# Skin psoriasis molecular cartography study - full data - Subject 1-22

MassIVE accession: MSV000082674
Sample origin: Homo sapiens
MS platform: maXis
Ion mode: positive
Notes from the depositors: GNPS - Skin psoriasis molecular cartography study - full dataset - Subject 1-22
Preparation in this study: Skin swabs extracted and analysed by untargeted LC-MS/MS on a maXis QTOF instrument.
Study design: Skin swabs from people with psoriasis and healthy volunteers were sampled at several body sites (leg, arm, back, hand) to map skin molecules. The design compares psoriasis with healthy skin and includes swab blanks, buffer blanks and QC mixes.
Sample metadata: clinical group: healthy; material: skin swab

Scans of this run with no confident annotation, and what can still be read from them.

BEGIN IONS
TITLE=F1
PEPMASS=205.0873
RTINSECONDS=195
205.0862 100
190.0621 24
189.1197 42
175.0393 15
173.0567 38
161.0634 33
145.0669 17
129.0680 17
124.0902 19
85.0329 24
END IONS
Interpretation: Ion formula C12H13O3+; adduct and structure open. A better scan would help confirm this. Some main peaks are unassigned, so the spectrum may be mixed.

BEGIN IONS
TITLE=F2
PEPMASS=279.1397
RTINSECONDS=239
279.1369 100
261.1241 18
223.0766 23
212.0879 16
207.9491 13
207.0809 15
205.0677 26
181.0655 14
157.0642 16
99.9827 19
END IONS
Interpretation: Tentative composition C19H19O2+. A better scan would help confirm this.

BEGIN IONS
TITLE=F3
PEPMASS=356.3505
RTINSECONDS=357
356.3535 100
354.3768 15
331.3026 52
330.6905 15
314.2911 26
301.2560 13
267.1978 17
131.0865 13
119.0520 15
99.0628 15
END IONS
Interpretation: Tentative composition C22H46NO2+. A better scan would help confirm this. Some main peaks are unassigned, so the spectrum may be mixed.

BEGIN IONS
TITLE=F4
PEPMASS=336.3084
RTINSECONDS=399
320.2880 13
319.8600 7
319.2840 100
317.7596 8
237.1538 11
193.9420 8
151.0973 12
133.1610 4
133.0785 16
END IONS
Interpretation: [M+NH4]+ of C18H38O4; probably Triethylene Glycol Monododecyl Ether, CCCCCCCCCCCCOCCOCCOCCO or a near isomer. Class: Organooxygen compounds. A better scan would help confirm this. Confidence 0.72.
Peaks:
  319.2840 C18H39O4+ (loss of NH3)
  151.0973 C6H15O4+ (loss of C12H27N)
Structure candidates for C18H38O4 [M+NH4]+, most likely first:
  Triethylene Glycol Monododecyl Ether, CCCCCCCCCCCCOCCOCCOCCO (0.72)
  something else (0.28)

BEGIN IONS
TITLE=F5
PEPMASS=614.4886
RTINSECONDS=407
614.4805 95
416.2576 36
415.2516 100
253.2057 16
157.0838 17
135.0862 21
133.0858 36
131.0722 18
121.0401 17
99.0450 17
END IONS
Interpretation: Tentative composition C31H68NO10+. A better scan would help confirm this.

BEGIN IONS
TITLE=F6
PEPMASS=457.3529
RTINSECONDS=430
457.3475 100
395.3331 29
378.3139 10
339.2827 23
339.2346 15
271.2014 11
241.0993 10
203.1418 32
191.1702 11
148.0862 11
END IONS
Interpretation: Tentative composition C24H50NaO6+. This ion alone may not settle the call.

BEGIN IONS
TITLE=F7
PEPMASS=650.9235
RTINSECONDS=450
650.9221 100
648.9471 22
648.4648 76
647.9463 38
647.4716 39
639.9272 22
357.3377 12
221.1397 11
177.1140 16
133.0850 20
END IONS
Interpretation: No confident formula. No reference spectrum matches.

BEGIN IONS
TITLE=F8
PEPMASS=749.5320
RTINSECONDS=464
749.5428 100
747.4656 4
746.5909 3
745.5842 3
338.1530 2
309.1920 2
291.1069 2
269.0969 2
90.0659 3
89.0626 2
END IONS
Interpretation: Tentative composition C38H78NaO12+. This ion alone may not settle the call.

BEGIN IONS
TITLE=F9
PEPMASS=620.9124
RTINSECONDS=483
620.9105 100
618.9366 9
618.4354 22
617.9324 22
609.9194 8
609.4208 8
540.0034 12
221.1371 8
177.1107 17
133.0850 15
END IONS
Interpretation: No confident formula. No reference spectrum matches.

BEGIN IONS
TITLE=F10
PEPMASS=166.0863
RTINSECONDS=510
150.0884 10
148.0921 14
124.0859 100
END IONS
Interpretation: Tentative composition C9H12NO2+.
